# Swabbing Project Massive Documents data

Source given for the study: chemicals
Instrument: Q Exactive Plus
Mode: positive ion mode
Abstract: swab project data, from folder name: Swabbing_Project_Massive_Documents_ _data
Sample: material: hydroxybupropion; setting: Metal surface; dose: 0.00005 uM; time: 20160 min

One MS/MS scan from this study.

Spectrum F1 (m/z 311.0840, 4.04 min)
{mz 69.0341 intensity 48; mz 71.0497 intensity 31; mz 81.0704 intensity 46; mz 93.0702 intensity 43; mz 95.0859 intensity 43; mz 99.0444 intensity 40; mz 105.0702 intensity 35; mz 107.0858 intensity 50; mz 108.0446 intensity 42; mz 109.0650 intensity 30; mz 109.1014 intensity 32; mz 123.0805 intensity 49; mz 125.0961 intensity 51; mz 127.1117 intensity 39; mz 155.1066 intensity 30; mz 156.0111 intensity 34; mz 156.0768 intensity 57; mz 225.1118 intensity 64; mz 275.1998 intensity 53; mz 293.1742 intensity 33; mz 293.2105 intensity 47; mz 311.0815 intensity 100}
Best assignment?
Likely Sulfadimethoxine, COc1cc(NS(=O)(=O)c2ccc(N)cc2)nc(OC)n1 or a close isomer (C12H14N4O4S, [M+H]+). A better scan would help confirm this.
Chance of each structure for C12H14N4O4S [M+H]+: Sulfadimethoxine, COc1cc(NS(=O)(=O)c2ccc(N)cc2)nc(OC)n1 (0.35); Sulfadoxine, COc1ncnc(NS(=O)(=O)c2ccc(N)cc2)c1OC (0.07); sulphamoprine, COc1cc(OC)nc(NS(=O)(=O)c2ccc(N)cc2)n1 (0.05); other (0.53)
Assigned peaks: 69.0341 C4H5O+; 71.0497 C4H7O+; 81.0704 C6H9+; 93.0702 C7H9+; 95.0859 C7H11+; 99.0444 C5H7O2+; 105.0702 C8H9+; 107.0858 C8H11+; 108.0446 C6H6NO+; 109.0650 C7H9O+; 109.1014 C8H13+; 123.0805 C8H11O+; 125.0961 C8H13O+; 155.1066 C9H15O2+; 156.0111 C6H6NO2S+; 156.0768 C6H10N3O2+; 225.1118 C10H15N3O3+•; 311.0815 precursor
